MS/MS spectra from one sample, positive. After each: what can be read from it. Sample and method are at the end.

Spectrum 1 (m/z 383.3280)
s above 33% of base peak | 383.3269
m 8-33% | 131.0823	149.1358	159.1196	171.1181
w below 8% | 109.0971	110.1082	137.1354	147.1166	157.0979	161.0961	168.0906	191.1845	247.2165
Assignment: Tentative composition C27H43O+. This scan alone may not settle the call. Observed at 9.1 min.

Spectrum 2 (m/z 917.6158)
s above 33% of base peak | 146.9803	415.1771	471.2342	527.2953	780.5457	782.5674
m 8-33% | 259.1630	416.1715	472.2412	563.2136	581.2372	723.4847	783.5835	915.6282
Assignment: [M+H]+ of C56H84O10; best candidate, uncertain: CC(C)(C)c1cc(CCC(=O)OCC(CO)(COC(=O)CCc2cc(C(C)(C)C)c(O)c(C(C)(C)C)c2)COC(=O)CCc2cc(C(C)(C)C)c(O)c(C(C)(C)C)c2)cc(C(C)(C)C)c1O. This scan alone may not settle the call. Observed at 8.7 min.
Structure candidates for C56H84O10 [M+H]+, most likely first: 0.67 CC(C)(C)c1cc(CCC(=O)OCC(CO)(COC(=O)CCc2cc(C(C)(C)C)c(O)c(C(C)(C)C)c2)COC(=O)CCc2cc(C(C)(C)C)c(O)c(C(C)(C)C)c2)cc(C(C)(C)C)c1O; 0.33 none of these
Annotated peaks: 783.5835 C52H79O5+; 723.4847 C44H67O8+; 581.2372 C32H37O10+; 527.2953 C31H43O7+; 471.2342 C27H35O7+

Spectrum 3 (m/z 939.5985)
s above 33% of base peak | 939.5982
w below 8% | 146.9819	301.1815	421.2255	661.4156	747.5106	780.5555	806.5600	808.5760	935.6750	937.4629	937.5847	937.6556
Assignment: Tentative composition C51H88O13P+. This scan alone may not settle the call. Observed at 8.6 min.

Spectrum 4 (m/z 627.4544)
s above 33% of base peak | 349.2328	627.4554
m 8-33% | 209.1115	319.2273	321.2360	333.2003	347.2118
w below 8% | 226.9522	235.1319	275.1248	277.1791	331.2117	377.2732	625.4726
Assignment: Tentative composition C37H64NaO6+. Another ion of the same compound would help confirm this. Observed at 9.0 min.
Annotated peaks: 627.4554 C37H64NaO6+ (precursor); 349.2328 C19H34NaO4+; 333.2003 C18H30NaO4+; 331.2117 C17H31O6+; 319.2273 C20H31O3+; 277.1791 C17H25O3+; 235.1319 C14H19O3+

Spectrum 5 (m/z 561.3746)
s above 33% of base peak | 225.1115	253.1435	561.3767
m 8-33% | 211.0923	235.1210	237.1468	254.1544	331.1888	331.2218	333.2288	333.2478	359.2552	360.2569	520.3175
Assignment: Tentative composition C31H54NaO7+. This scan alone may not settle the call. Observed at 8.2 min.
Annotated peaks: 561.3767 C31H54NaO7+ (precursor); 331.2218 C19H32NaO3+; 331.1888 C18H28NaO4+; 253.1435 C14H21O4+; 225.1115 C12H17O4+; 211.0923 C9H16NaO4+

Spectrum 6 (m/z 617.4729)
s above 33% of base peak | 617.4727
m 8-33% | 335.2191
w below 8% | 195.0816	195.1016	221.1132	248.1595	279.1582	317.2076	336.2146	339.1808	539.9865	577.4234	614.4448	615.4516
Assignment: Ion C36H66NaO6+, likely [M+Na]+ of C36H66O6; structure open. This scan alone may not settle the call. Observed at 8.6 min.
Annotated peaks: 617.4727 C36H66NaO6+ (precursor); 279.1582 C16H23O4+; 221.1132 C11H18NaO3+; 195.1016 C11H15O3+

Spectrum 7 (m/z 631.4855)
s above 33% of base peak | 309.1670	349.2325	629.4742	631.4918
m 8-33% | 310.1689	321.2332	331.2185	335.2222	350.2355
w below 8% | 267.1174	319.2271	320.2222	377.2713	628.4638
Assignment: Ion C37H68NaO6+, likely [M+Na]+ of C37H68O6; structure open. This scan alone may not settle the call. Observed at 8.8 min.
Annotated peaks: 631.4918 C37H68NaO6+ (precursor); 349.2325 C19H34NaO4+; 335.2222 C20H31O4+; 319.2271 C20H31O3+

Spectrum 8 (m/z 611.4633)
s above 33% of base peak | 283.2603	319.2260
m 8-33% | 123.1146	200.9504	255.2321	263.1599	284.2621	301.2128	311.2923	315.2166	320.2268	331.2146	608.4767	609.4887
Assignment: Ion C37H64NaO5+, likely [M+Na]+ of C37H64O5; structure open. This scan alone may not settle the call. Observed at 9.0 min.
Annotated peaks: 319.2260 C20H31O3+; 315.2166 C17H31O5+; 311.2923 C20H39O2+; 283.2603 C18H35O2+; 263.1599 C14H24NaO3+; 255.2321 C16H31O2+

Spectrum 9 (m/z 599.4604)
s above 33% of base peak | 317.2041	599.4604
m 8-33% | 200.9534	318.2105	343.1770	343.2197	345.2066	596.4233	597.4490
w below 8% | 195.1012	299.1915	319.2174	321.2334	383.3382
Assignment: Tentative composition C38H63O5+. This scan alone may not settle the call. Some main peaks are unassigned, so the spectrum may be mixed. Observed at 9.2 min.

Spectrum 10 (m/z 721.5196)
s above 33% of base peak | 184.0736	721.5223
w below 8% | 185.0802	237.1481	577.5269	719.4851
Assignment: A weak lead: SM 36:6;O2, C41H73N2O6P, [M+H]+. This scan alone may not settle the call. Observed at 8.5 min.
Annotated peaks: 721.5223 C41H74N2O6P+ (precursor); 577.5269 C36H69N2O3+; 237.1481 C14H21O3+

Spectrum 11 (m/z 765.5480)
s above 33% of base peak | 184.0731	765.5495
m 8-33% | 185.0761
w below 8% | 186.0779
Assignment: A weak lead: SM 38:6;O3, C43H77N2O7P, [M+H]+. This scan alone may not settle the call. Observed at 8.4 min.
Annotated peaks: 765.5495 C43H78N2O7P+ (precursor); 184.0731 C5H15NO4P+

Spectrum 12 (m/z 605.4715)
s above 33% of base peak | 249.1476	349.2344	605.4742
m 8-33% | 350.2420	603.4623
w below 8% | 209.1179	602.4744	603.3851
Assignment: Tentative composition C35H66NaO6+. Observed at 8.9 min.
Annotated peaks: 605.4742 C35H66NaO6+ (precursor); 349.2344 C19H34NaO4+; 249.1476 C15H21O3+; 209.1179 C12H17O3+

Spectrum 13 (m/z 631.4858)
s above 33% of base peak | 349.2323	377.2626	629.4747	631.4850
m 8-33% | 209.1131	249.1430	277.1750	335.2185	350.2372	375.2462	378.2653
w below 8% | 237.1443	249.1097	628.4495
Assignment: Ion C37H68NaO6+, likely [M+Na]+ of C37H68O6; structure open. This scan alone may not settle the call. Observed at 9.2 min.
Annotated peaks: 631.4850 C37H68NaO6+ (precursor); 377.2626 C21H38NaO4+; 375.2462 C21H36NaO4+; 349.2323 C19H34NaO4+; 277.1750 C15H26NaO3+; 237.1443 C12H22NaO3+; 209.1131 C10H18NaO3+

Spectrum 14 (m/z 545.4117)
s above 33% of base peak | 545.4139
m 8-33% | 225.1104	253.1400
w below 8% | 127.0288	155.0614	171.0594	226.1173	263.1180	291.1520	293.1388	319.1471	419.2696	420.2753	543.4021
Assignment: Tentative composition C32H58NaO5+. This scan alone may not settle the call. Observed at 8.5 min.

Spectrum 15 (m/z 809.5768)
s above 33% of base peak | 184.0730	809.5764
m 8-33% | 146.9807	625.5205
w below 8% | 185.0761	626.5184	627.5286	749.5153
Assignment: Tentative composition C45H82N2O8P+. This scan alone may not settle the call. Observed at 8.5 min.
Annotated peaks: 809.5764 C45H82N2O8P+ (precursor); 749.5153 C42H74N2O7P+; 184.0730 C5H15NO4P+

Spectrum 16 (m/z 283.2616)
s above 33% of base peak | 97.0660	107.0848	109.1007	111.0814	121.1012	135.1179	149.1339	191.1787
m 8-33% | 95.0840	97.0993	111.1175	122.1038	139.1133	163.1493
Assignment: Ion formula C18H35O2+; adduct and structure open. This scan alone may not settle the call. Observed at 7.6 min.

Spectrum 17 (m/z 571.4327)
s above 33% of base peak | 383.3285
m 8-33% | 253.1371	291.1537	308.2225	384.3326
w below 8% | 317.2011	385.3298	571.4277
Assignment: [M+H]+ of C36H58O5; best candidate, uncertain: CC(C)CCCC(C)C1CCC2C3C(=O)C=C4CC(OC(=O)CCCCCCCC(=O)O)CCC4(C)C3CCC12C. Another ion of the same compound would help confirm this. Observed at 8.8 min.
Annotated peaks: 571.4277 C36H59O5+ (precursor); 385.3298 C23H45O4+; 383.3285 C27H43O+

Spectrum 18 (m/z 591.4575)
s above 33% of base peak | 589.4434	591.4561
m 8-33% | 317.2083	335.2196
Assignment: Tentative composition C36H63O6+. This scan alone may not settle the call. Observed at 8.5 min.

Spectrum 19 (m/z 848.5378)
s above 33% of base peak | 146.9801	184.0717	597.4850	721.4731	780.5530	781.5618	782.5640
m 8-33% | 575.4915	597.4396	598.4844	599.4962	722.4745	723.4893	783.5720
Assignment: Tentative composition C45H80NNaO10P+. Another ion of the same compound would help confirm this. Observed at 8.0 min.
Annotated peaks: 146.9801 C2H5NaO4P+

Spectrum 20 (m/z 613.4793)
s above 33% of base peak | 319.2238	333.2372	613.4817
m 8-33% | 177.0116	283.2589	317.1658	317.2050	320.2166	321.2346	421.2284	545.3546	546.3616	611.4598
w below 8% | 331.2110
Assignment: Tentative composition C39H65O5+. This scan alone may not settle the call. Observed at 9.2 min.

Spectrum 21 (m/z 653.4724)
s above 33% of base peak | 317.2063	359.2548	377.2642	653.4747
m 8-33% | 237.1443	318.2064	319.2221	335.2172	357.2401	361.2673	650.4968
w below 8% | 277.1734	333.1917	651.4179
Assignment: Tentative formulas, best first: C36H65N2O8+ (score 0.11, explains 89%). Observed at 9.0 min.

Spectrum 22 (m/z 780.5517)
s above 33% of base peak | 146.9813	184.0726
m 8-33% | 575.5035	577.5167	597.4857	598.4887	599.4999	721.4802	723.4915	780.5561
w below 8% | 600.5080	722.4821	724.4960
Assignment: Tentative composition C42H80NNaO8P+. Likely class: Glycerophospholipids. Observed at 8.7 min.
Annotated peaks: 780.5561 C42H80NNaO8P+ (precursor); 723.4915 C39H73NaO8P+; 721.4802 C39H71NaO8P+; 575.5035 C37H67O4+; 146.9813 C2H5NaO4P+

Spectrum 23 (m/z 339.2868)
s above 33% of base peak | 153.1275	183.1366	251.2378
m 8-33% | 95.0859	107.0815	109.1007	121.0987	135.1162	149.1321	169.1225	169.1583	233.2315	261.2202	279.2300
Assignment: Tentative composition C21H39O3+. This scan alone may not settle the call. Observed at 7.7 min.
Annotated peaks: 279.2300 C18H31O2+; 261.2202 C18H29O+; 251.2378 C17H31O+; 183.1366 C11H19O2+; 169.1583 C11H21O+; 169.1225 C10H17O2+; 153.1275 C10H17O+; 149.1321 C11H17+; 135.1162 C10H15+; 109.1007 C8H13+; 95.0859 C7H11+

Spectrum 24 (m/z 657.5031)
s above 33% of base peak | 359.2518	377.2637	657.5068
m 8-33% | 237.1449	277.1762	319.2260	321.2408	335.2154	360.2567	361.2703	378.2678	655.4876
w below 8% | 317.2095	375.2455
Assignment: Ion C39H70NaO6+, likely [M+Na]+ of C39H70O6; structure open. Observed at 9.0 min.
Annotated peaks: 657.5068 C39H70NaO6+ (precursor); 377.2637 C21H38NaO4+; 359.2518 C21H36NaO3+; 335.2154 C18H32NaO4+; 319.2260 C20H31O3+; 277.1762 C15H26NaO3+; 237.1449 C12H22NaO3+

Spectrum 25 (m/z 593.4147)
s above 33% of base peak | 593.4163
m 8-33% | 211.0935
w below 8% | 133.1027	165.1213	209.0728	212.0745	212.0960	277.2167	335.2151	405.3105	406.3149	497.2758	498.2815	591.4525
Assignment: [M+Na]+ of C36H58O5; best candidate, uncertain: CC(C)CCCC(C)C1CCC2C3C(=O)C=C4CC(OC(=O)CCCCCCCC(=O)O)CCC4(C)C3CCC12C. This scan alone may not settle the call. Observed at 8.8 min.
Structure candidates for C36H58O5 [M+Na]+, most likely first: 0.59 CC(C)CCCC(C)C1CCC2C3C(=O)C=C4CC(OC(=O)CCCCCCCC(=O)O)CCC4(C)C3CCC12C; 0.04 CC(C)CCC(=O)C(C)C1CCC2C3CC=C4CC(OC(=O)CCCCCCCC(=O)O)CCC4(C)C3CCC12C; 0.37 none of these
Annotated peaks: 593.4163 C36H58NaO5+ (precursor); 277.2167 C18H29O2+; 211.0935 C9H16NaO4+

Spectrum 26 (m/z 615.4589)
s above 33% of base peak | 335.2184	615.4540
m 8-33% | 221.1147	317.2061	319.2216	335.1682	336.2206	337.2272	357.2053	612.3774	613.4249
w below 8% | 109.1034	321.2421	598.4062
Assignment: Tentative composition C36H64NaO6+. Observed at 8.3 min.
Annotated peaks: 615.4540 C36H64NaO6+ (precursor); 321.2421 C20H33O3+; 319.2216 C18H32NaO3+; 317.2061 C18H30NaO3+

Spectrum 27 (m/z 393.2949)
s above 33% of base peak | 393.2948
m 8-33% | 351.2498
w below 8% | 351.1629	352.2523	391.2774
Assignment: Precursor loses C3H6 to 351.2498. Tentative formulas, best first: C19H41N2O6+ (score 0.13, explains 51%). Observed at 7.6 min.

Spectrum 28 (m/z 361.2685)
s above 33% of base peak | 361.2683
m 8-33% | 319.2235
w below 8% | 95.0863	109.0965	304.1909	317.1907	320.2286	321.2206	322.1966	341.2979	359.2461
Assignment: Tentative composition C21H38NaO3+. Another ion of the same compound would help confirm this. Observed at 7.7 min.
Annotated peaks: 361.2683 C21H38NaO3+ (precursor); 319.2235 C18H32NaO3+; 95.0863 C7H11+

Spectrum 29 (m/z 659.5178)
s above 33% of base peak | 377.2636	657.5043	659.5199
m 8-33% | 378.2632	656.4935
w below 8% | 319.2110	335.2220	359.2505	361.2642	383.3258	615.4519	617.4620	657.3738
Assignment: Tentative composition C39H72NaO6+. This scan alone may not settle the call. Observed at 9.1 min.

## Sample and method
Source given for the study: animalia
Acquired on: maXis
Preparation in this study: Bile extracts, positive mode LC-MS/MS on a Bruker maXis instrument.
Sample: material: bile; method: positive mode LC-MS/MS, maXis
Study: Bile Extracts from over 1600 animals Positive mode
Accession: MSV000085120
